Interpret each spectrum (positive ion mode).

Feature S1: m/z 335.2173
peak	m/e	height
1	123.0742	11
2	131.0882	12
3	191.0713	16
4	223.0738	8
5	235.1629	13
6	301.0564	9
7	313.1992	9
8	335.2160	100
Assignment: Tentative composition C18H32NaO4+. A better scan would help confirm this. Retention time: 5.3 min.

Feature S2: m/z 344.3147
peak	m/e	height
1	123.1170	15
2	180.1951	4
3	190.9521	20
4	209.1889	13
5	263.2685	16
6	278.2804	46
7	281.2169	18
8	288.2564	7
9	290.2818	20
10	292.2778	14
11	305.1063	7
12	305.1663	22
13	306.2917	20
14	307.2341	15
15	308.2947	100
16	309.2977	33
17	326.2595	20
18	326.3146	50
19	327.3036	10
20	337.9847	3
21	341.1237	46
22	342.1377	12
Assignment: Composition C20H42NO3+; not identified further. Some main peaks are unassigned, so the spectrum may be mixed. Retention time: 5.4 min.

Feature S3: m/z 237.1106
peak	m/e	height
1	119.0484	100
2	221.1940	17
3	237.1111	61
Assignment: C13H17O4+; most likely C13H16O4 as [M+H]+. No structure assigned. A better scan would help confirm this. Retention time: 5.5 min.
Peak assignments: 119.0484 = C8H7O+; 237.1111 = precursor

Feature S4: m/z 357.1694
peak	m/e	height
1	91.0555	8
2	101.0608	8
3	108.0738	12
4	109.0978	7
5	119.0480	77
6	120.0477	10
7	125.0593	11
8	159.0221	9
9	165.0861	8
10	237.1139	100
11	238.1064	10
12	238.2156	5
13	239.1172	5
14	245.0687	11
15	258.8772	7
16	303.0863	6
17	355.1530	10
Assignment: Tentative composition C21H25O5+. A better scan would help confirm this. Retention time: 5.5 min.

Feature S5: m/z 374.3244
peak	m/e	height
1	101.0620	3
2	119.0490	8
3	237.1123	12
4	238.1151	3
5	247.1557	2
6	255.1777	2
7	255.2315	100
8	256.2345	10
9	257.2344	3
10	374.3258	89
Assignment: [M]+ of C21H44NO4; a weak lead is bis(2-hydroxyethyl)-methyl-(2-tetradecanoyloxyethyl)azanium, CCCCCCCCCCCCCC(=O)OCC[N+](C)(CCO)CCO or something close to it. Retention time: 5.5 min.
Peak assignments: 119.0490 = C8H7O+; 255.2315 = C16H31O2+; 374.3258 = precursor
Chance of each structure for C21H44NO4 [M]+: bis(2-hydroxyethyl)-methyl-(2-tetradecanoyloxyethyl)azanium, CCCCCCCCCCCCCC(=O)OCC[N+](C)(CCO)CCO, p=0.56; something else, p=0.44

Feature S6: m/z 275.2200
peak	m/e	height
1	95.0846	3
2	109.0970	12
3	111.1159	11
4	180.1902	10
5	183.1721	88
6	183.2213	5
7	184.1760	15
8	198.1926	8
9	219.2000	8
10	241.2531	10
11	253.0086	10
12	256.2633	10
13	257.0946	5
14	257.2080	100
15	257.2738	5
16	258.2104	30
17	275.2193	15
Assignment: Composition C15H31O4+; not identified further. A better scan would help confirm this. Some main peaks are unassigned, so the spectrum may be mixed. Retention time: 5.8 min.

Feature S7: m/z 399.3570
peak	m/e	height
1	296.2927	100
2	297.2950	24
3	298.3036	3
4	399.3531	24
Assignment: Likely pendecamaine, CCCCCCCCCCCCCCCC(=O)NCCC[N+](C)(C)CC(=O)[O-] or a close isomer (C23H46N2O3, [M+H]+). Retention time: 5.9 min.
Peak assignments: 296.2927 = C19H38NO+; 399.3531 = precursor
Chance of each structure for C23H46N2O3 [M+H]+: pendecamaine, CCCCCCCCCCCCCCCC(=O)NCCC[N+](C)(C)CC(=O)[O-], p=0.80; something else, p=0.20

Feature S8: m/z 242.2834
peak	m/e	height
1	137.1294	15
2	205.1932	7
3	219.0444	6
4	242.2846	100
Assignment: Composition C16H36N+; not identified further. Retention time: 5.9 min.

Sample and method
Source: Homo sapiens
Acquired on: maXis
Preparation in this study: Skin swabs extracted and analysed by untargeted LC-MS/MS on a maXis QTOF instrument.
Material: skin swab
Clinical group: psoriasis
Project: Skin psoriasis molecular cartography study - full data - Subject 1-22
Keywords: Skin, Psoriasis
